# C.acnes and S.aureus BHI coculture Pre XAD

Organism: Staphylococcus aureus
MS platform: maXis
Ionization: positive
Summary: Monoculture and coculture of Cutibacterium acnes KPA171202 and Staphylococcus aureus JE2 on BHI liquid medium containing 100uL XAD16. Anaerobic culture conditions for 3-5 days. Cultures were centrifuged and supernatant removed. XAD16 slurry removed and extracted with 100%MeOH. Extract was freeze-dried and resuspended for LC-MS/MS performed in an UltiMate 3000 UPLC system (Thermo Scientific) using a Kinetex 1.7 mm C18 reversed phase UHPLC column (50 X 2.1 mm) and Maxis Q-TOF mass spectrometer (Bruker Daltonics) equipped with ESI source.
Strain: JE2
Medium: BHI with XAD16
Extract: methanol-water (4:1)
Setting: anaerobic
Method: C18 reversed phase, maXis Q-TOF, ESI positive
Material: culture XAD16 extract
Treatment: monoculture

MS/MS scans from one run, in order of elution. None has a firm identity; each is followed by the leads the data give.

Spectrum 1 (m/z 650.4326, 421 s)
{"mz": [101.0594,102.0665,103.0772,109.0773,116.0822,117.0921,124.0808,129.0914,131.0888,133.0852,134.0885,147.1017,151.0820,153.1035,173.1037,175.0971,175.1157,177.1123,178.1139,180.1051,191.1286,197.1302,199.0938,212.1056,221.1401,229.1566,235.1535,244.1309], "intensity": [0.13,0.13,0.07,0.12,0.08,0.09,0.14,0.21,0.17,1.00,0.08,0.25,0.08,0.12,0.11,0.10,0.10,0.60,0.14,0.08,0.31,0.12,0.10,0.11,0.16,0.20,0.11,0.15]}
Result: Low-mass fragments fit 147.1017 C7H15O3+, 129.0914 C7H13O2+.

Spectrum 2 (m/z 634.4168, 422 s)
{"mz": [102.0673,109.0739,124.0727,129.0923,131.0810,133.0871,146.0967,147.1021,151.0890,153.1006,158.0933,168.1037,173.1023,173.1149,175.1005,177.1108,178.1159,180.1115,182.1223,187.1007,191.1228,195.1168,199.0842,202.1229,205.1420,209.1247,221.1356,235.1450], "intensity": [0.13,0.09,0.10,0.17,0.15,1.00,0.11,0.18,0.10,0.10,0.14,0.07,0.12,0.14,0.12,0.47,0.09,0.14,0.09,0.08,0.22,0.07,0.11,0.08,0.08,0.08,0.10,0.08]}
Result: Low-mass fragments fit 173.1023 C6H13N4O2+, 147.1021 C7H15O3+, 146.0967 C10H12N+, 131.0810 C5H11N2O2+.

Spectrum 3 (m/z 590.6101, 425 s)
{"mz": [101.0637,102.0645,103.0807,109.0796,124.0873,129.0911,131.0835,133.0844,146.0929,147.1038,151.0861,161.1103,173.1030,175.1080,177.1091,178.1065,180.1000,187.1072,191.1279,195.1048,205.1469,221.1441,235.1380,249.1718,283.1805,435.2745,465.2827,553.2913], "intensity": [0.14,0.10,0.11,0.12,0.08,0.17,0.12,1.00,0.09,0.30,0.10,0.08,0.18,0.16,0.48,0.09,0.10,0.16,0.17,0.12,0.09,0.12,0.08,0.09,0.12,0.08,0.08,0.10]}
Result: Low-mass fragments fit 173.1030 C6H13N4O2+, 129.0911 C7H13O2+.

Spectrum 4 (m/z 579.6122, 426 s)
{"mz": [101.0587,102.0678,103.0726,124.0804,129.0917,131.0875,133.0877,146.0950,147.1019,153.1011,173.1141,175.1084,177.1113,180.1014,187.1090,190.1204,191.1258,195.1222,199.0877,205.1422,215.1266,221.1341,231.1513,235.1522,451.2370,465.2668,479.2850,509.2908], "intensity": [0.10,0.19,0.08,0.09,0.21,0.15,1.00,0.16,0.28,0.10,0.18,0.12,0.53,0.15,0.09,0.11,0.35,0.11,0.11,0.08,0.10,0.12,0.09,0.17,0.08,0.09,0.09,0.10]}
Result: Low-mass fragments fit 147.1019 C7H15O3+, 129.0917 C7H13O2+.

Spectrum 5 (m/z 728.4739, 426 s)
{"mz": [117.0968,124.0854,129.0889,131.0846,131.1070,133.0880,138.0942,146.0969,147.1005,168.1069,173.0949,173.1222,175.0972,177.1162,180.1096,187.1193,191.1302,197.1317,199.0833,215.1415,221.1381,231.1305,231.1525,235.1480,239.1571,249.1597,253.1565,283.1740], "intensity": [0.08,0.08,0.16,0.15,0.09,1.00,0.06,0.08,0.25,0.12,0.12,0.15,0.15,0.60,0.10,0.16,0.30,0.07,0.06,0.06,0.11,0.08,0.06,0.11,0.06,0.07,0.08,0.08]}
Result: Low-mass fragments fit 146.0969 C10H12N+, 131.1070 C7H15O2+, 131.0846 C10H11+.

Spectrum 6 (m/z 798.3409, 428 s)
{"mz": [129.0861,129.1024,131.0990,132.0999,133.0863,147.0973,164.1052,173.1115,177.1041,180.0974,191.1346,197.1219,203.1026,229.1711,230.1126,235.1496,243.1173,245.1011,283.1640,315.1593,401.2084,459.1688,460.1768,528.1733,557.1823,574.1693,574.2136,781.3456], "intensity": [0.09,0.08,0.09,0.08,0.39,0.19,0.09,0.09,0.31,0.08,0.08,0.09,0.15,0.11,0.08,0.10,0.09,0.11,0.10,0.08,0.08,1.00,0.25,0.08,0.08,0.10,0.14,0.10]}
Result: Low-mass fragments fit 133.0863 C6H13O3+, 129.1024 C6H13N2O+. Possible markers: 133.0863 (polyethylene glycol unit).

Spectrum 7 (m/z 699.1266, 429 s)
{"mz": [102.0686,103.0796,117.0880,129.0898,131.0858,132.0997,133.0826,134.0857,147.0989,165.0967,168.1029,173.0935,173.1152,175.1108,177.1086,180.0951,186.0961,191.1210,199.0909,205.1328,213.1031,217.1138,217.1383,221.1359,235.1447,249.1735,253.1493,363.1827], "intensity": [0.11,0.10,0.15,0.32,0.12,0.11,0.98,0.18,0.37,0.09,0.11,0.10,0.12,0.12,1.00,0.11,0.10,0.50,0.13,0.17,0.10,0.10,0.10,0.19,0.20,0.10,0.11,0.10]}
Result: Low-mass fragments fit 131.0858 C10H11+.

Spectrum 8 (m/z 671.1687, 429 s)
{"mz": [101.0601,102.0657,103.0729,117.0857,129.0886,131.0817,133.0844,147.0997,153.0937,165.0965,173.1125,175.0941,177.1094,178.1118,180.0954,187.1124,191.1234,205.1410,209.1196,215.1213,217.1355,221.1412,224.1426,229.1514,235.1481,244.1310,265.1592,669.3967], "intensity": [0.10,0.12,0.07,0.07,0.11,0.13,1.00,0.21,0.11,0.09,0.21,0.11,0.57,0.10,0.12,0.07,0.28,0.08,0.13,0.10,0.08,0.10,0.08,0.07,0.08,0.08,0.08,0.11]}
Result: Low-mass fragments fit 102.0657 C3H8N3O+, 101.0601 C5H9O2+.

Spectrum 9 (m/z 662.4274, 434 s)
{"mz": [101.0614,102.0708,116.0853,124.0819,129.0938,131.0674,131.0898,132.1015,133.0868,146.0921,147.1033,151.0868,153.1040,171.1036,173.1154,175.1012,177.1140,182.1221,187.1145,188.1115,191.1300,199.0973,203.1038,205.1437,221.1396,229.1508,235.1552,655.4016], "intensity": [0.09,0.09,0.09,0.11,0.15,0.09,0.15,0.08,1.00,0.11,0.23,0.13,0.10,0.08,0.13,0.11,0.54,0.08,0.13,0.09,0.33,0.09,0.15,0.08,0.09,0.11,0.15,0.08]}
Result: Low-mass fragments fit 151.0868 C8H11N2O+, 146.0921 C5H12N3O2+.

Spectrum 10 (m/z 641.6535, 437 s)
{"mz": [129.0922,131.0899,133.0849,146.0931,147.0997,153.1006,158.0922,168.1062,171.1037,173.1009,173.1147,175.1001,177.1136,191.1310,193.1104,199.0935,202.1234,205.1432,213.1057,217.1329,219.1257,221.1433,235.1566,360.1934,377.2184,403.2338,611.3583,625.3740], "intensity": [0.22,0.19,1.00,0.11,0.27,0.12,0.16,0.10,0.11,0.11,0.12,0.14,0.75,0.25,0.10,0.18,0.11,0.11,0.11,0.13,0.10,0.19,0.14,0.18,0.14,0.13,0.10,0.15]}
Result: Low-mass fragments fit 158.0922 C6H12N3O2+.

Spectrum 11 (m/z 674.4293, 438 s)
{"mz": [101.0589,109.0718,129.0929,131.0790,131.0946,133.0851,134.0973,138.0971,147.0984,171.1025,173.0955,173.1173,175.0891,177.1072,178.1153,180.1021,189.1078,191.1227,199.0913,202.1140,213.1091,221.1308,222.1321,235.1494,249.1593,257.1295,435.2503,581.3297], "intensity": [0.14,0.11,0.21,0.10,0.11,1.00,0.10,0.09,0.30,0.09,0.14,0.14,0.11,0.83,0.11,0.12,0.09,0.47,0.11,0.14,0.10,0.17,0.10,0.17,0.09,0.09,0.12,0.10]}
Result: Low-mass fragments fit 173.1173 C9H17O3+.

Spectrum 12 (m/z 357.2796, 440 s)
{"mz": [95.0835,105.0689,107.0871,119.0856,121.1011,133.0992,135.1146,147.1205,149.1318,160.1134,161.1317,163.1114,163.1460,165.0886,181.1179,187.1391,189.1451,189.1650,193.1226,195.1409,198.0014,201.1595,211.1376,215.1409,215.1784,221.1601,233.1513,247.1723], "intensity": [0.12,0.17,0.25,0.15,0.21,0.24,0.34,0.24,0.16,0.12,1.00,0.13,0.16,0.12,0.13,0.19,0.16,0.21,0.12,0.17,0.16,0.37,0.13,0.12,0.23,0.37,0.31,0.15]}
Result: The ion is C24H37O2+. Much of the strong signal is not assigned to this ion.

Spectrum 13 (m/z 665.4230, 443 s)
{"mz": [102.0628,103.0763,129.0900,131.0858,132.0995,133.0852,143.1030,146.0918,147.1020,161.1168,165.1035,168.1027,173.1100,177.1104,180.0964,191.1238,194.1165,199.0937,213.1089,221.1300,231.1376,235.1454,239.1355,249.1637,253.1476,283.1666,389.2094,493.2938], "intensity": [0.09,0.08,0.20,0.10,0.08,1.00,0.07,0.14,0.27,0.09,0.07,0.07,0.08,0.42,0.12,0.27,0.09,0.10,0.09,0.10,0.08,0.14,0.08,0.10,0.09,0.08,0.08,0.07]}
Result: Low-mass fragments fit 147.1020 C7H15O3+, 146.0918 C5H12N3O2+, 131.0858 C10H11+.

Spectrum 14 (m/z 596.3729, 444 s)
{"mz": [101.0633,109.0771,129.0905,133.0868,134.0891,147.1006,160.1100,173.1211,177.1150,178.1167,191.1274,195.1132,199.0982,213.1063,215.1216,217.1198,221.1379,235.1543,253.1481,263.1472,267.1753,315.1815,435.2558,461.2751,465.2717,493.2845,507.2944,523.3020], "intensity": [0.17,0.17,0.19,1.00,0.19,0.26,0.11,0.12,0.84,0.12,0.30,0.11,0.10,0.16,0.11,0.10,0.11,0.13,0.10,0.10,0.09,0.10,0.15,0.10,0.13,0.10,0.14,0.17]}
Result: Unassigned.

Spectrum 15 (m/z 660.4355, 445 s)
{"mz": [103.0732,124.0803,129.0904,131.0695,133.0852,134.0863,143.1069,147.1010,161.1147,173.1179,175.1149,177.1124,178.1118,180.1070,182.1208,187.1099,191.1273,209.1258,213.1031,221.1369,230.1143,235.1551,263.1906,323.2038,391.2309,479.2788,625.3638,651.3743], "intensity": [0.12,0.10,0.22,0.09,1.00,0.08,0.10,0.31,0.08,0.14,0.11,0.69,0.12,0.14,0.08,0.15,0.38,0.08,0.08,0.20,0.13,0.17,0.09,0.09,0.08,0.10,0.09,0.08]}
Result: Low-mass fragments fit 173.1179 C9H17O3+, 143.1069 C8H15O2+.

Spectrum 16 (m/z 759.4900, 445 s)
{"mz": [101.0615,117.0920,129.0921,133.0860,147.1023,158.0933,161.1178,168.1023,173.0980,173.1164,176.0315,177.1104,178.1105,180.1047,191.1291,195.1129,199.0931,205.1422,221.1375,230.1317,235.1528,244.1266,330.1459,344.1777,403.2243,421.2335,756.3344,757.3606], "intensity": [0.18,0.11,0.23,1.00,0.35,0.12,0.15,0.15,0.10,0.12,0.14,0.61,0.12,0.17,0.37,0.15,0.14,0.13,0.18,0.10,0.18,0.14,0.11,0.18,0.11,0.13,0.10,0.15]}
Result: Low-mass fragments fit 168.1023 C9H14NO2+, 161.1178 C8H17O3+, 133.0860 C6H13O3+. Possible markers: 133.0860 (polyethylene glycol unit).

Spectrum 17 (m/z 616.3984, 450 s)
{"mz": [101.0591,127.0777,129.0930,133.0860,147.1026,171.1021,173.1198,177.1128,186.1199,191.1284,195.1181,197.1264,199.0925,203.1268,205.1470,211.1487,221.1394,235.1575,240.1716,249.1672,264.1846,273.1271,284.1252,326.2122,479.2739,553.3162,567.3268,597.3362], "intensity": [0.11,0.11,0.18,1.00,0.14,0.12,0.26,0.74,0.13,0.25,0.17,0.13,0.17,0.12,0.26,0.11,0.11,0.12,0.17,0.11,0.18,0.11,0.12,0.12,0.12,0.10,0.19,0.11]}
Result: Low-mass fragments fit 171.1021 C9H15O3+, 133.0860 C6H13O3+. Possible markers: 133.0860 (polyethylene glycol unit).

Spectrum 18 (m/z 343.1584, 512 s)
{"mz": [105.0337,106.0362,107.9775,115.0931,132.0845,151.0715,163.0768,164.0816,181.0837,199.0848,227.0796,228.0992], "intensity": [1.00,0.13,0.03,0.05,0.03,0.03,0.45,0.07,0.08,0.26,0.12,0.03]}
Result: Ranked ion formulas (unconfirmed): C18H23N4OS+ (score 0.31, explains 57%).
